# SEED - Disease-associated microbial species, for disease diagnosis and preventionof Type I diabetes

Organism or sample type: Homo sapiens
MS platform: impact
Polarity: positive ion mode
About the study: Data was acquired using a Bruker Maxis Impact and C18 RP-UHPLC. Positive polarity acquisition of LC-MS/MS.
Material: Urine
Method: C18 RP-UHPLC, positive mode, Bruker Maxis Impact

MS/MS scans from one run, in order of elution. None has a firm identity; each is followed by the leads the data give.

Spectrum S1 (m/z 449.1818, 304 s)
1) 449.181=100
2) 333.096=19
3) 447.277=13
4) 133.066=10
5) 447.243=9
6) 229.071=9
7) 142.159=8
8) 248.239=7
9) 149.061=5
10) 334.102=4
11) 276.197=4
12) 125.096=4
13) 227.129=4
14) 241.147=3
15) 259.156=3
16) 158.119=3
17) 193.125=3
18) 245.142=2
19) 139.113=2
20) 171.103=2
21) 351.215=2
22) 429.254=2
Small ions: 142.159 C9H20N+.

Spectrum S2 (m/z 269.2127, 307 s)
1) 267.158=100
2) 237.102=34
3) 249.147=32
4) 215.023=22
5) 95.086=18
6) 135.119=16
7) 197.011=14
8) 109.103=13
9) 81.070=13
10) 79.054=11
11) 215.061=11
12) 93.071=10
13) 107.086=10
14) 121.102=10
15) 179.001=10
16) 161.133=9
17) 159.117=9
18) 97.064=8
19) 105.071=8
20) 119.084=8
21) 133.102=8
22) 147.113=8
Small ions: 121.102 C9H13+, 93.071 C7H9+.

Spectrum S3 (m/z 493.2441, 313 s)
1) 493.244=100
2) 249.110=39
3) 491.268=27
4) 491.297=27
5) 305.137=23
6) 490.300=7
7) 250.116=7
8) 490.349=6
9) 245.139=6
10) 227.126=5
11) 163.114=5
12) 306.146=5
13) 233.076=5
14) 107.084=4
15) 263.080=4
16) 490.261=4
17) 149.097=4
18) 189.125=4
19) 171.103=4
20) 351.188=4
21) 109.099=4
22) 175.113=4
Ion formula probably C24H38NaO9+. This scan alone may not settle the call. (p = 0.70).
Peak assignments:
149.097 C10H13O+
163.114 C11H15O+
171.103 C9H15O3+
175.113 C12H15O+
245.139 C12H21O5+
493.244 C24H38NaO9+ (precursor)

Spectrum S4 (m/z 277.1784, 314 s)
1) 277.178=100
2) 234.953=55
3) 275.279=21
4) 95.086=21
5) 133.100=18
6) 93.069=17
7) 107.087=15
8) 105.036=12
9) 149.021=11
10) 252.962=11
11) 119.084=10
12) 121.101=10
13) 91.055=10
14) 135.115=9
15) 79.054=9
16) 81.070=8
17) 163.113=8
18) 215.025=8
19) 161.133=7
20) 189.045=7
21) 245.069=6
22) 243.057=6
Ion formula probably C17H25O3+. This scan alone may not settle the call. (p = 0.86).
Peak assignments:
79.054 C6H7+
81.070 C6H9+
91.055 C7H7+
93.069 C7H9+
95.086 C7H11+
105.036 C7H5O+
107.087 C8H11+
119.084 C9H11+
121.101 C9H13+
133.100 C10H13+
135.115 C10H15+
161.133 C12H17+
163.113 C11H15O+
277.178 C17H25O3+ (precursor)

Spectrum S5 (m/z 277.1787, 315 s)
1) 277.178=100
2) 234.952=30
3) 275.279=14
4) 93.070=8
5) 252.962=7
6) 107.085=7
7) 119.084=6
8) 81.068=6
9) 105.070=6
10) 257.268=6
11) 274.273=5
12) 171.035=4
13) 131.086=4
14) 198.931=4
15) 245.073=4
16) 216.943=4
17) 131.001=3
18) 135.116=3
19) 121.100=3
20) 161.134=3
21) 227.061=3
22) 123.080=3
Ion formula probably C17H25O3+. This scan alone may not settle the call.

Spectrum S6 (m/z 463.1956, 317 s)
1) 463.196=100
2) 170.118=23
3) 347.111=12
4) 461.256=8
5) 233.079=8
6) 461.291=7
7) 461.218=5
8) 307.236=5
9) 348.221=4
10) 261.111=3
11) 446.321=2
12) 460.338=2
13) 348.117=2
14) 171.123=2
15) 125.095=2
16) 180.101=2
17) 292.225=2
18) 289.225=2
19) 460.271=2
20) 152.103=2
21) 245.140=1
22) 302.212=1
Ion formula probably C22H32NaO9+. This scan alone may not settle the call.

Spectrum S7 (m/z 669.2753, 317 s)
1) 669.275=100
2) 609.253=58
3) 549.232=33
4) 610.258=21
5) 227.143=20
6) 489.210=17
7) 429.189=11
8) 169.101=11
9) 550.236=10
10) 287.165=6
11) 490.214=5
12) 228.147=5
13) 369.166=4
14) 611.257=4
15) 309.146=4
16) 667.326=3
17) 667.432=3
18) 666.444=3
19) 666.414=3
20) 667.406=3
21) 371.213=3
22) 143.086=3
Ion formula probably C30H46NaO15+. This scan alone may not settle the call. (p = 0.73).
Peak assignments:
143.086 C11H11+
169.101 C13H13+
369.166 C20H26NaO5+
429.189 C22H30NaO7+
489.210 C24H34NaO9+
609.253 C28H42NaO13+
669.275 C30H46NaO15+ (precursor)

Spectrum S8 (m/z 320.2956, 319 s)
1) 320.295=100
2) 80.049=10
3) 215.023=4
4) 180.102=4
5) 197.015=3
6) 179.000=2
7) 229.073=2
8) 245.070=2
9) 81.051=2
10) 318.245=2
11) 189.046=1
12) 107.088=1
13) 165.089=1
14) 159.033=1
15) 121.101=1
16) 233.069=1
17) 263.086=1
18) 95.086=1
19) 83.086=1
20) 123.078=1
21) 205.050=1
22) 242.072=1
Ion formula C21H38NO+; adduct and structure open. This scan alone may not settle the call.

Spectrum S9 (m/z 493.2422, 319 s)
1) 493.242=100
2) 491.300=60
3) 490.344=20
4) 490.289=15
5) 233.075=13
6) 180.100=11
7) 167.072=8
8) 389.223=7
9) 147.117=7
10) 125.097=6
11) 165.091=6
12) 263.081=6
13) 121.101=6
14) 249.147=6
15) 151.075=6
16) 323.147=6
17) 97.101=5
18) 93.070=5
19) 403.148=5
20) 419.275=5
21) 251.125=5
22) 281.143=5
Ion formula probably C24H38NaO9+. This scan alone may not settle the call.

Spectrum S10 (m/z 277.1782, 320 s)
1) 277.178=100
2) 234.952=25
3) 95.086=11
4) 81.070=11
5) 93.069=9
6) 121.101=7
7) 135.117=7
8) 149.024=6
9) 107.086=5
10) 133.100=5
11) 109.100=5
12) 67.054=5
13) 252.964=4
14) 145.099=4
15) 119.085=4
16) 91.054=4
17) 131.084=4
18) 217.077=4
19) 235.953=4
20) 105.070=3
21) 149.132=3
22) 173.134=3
Ion formula probably C17H25O3+. This scan alone may not settle the call. (p = 0.84).
Peak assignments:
67.054 C5H7+
81.070 C6H9+
91.054 C7H7+
93.069 C7H9+
95.086 C7H11+
105.070 C8H9+
107.086 C8H11+
109.100 C8H13+
119.085 C9H11+
121.101 C9H13+
133.100 C10H13+
135.117 C10H15+
145.099 C11H13+
149.024 C8H5O3+
149.132 C11H17+
173.134 C13H17+
277.178 C17H25O3+ (precursor)

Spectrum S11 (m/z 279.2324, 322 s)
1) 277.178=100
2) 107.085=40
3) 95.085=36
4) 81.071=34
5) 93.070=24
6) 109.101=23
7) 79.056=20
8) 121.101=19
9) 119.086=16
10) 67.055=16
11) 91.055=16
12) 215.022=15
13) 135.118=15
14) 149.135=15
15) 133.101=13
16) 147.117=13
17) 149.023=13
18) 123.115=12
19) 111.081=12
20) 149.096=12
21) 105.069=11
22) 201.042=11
Ion formula probably C18H31O2+. (p = 0.78).
Peak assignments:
67.055 C5H7+
79.056 C6H7+
81.071 C6H9+
91.055 C7H7+
93.070 C7H9+
95.085 C7H11+
105.069 C8H9+
107.085 C8H11+
109.101 C8H13+
111.081 C7H11O+
119.086 C9H11+
121.101 C9H13+
123.115 C9H15+
133.101 C10H13+
135.118 C10H15+
147.117 C11H15+
149.096 C10H13O+

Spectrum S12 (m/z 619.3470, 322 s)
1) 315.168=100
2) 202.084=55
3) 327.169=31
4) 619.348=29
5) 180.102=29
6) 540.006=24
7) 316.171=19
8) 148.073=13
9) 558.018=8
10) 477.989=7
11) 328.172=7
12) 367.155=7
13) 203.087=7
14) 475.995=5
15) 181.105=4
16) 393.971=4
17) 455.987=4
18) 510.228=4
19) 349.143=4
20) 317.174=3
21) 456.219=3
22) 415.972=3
[M+Na]+ of C33H48N4O6, probably Stercobilinogen, CCC1C(=O)NC(Cc2[nH]c(Cc3[nH]c(CC4NC(=O)C(C)C4CC)c(C)c3CCC(=O)O)c(CCC(=O)O)c2C)C1C. (p = 0.70).
Peak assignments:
180.102 C10H14NO2+
619.348 C33H48N4NaO6+ (precursor)
Chance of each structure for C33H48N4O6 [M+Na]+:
0.70 Stercobilinogen, CCC1C(=O)NC(Cc2[nH]c(Cc3[nH]c(CC4NC(=O)C(C)C4CC)c(C)c3CCC(=O)O)c(CCC(=O)O)c2C)C1C
0.30 other

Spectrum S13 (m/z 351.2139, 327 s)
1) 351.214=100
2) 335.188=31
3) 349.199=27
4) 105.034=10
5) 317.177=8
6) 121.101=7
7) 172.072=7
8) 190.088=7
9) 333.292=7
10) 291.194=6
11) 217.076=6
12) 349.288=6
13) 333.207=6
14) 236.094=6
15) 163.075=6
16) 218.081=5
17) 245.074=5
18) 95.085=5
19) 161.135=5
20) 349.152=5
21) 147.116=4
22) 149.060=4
Ion formula probably C20H31O5+. This scan alone may not settle the call. (p = 0.78).
Peak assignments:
95.085 C7H11+
105.034 C7H5O+
121.101 C9H13+
147.116 C11H15+
149.060 C9H9O2+
163.075 C10H11O2+
291.194 C18H27O3+
317.177 C19H25O4+
333.207 C20H29O4+
335.188 C19H27O5+
351.214 C20H31O5+ (precursor)

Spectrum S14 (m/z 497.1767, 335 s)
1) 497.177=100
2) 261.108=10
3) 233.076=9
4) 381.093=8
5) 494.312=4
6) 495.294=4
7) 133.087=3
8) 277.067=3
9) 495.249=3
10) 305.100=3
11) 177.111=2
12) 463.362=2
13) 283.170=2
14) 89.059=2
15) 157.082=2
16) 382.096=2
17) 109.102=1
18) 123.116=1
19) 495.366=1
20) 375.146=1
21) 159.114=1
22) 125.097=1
Likely formula C25H30O9 ([M+Na]+, ion C25H30NaO9+). This scan alone may not settle the call. (p = 0.86).
Peak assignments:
89.059 C4H9O2+
109.102 C8H13+
125.097 C8H13O+
133.087 C6H13O3+
157.082 C6H14NaO3+
177.111 C8H17O4+
233.076 C11H14NaO4+
261.108 C13H18NaO4+
277.067 C12H14NaO6+
381.093 C19H18NaO7+
497.177 C25H30NaO9+ (precursor)

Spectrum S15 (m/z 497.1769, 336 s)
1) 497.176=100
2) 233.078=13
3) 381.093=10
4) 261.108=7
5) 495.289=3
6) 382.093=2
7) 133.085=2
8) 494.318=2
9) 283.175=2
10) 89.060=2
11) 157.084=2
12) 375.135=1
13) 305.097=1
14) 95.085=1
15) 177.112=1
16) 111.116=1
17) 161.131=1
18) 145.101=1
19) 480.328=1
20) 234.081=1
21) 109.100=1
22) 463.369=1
Likely formula C25H30O9 ([M+Na]+, ion C25H30NaO9+). This scan alone may not settle the call. (p = 0.86).
Peak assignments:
89.060 C4H9O2+
111.116 C8H15+
133.085 C6H13O3+
145.101 C11H13+
157.084 C6H14NaO3+
177.112 C8H17O4+
233.078 C11H14NaO4+
261.108 C13H18NaO4+
305.097 C14H18NaO6+
381.093 C19H18NaO7+
497.176 C25H30NaO9+ (precursor)

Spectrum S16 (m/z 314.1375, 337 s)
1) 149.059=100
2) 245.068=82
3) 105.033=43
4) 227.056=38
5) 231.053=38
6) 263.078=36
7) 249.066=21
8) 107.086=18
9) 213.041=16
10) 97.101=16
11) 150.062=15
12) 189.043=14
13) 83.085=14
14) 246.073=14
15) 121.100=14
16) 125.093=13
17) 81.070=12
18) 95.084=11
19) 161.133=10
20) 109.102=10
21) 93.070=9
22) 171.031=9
Small ions: 97.101 C7H13+, 83.085 C6H11+.

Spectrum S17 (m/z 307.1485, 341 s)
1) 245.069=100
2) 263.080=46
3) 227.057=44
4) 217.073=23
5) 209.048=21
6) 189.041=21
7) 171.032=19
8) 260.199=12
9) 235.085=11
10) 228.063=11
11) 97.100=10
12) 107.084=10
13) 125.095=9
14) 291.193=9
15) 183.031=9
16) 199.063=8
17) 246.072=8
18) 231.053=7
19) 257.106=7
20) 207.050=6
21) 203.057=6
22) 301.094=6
Probably not a sample metabolite as such: calcium adduct ion, CaC12H29NO3S+. (p = 0.56)

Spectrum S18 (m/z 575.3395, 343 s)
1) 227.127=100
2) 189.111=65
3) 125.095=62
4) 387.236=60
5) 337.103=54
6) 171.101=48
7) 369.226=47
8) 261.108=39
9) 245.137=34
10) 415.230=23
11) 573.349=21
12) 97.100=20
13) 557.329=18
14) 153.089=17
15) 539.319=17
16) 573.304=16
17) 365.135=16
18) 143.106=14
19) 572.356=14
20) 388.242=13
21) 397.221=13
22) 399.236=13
Ion formula probably C29H51O11+.
Peak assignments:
97.100 C7H13+
125.095 C8H13O+
143.106 C8H15O2+
153.089 C9H13O2+
171.101 C9H15O3+
189.111 C9H17O4+
227.127 C12H19O4+
245.137 C12H21O5+
369.226 C20H33O6+
387.236 C20H35O7+
397.221 C21H33O7+
399.236 C21H35O7+
415.230 C21H35O8+
539.319 C29H47O9+
557.329 C29H49O10+

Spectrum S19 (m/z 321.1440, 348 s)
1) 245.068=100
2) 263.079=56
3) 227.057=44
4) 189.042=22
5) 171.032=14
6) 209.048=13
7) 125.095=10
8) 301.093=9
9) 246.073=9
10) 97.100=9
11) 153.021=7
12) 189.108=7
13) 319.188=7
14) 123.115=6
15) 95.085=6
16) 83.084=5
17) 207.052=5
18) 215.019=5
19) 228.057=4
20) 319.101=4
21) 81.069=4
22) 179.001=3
Ion formula probably C12H27NaO6P+. The call may need more than this one scan. Some main peaks are unassigned, so the spectrum may be mixed.

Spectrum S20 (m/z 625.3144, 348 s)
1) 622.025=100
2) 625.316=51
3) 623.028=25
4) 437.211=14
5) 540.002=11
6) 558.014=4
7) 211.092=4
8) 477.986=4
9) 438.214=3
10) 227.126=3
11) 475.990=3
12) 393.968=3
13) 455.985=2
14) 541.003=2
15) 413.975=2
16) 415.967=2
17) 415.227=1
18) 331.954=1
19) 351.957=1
Ion formula probably C30H50NaO12+. This scan alone may not settle the call. Some main peaks are unassigned, so the spectrum may be mixed.

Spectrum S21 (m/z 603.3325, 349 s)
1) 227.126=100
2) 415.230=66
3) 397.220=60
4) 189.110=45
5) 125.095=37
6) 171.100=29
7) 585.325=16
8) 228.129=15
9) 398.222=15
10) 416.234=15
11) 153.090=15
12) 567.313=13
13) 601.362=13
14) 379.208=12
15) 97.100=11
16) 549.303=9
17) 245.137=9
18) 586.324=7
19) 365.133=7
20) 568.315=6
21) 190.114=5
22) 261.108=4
Ion formula probably C30H51O12+.
Peak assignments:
97.100 C7H13+
125.095 C8H13O+
153.090 C9H13O2+
189.110 C9H17O4+
227.126 C12H19O4+
245.137 C12H21O5+
379.208 C21H31O6+
397.220 C21H33O7+
415.230 C21H35O8+
549.303 C30H45O9+
567.313 C30H47O10+
585.325 C30H49O11+

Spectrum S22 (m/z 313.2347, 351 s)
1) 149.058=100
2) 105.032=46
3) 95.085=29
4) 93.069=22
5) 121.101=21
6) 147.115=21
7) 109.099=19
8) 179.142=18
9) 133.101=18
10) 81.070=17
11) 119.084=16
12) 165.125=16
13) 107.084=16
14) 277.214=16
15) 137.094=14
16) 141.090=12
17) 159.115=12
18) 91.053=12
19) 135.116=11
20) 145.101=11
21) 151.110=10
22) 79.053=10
Ion formula C18H33O4+; adduct and structure open. This scan alone may not settle the call. (p = 0.96).
Peak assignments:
79.053 C6H7+
81.070 C6H9+
91.053 C7H7+
93.069 C7H9+
95.085 C7H11+
105.032 C7H5O+
107.084 C8H11+
119.084 C9H11+
121.101 C9H13+
133.101 C10H13+
135.116 C10H15+
141.090 C8H13O2+
145.101 C11H13+
179.142 C12H19O+
277.214 C18H29O2+
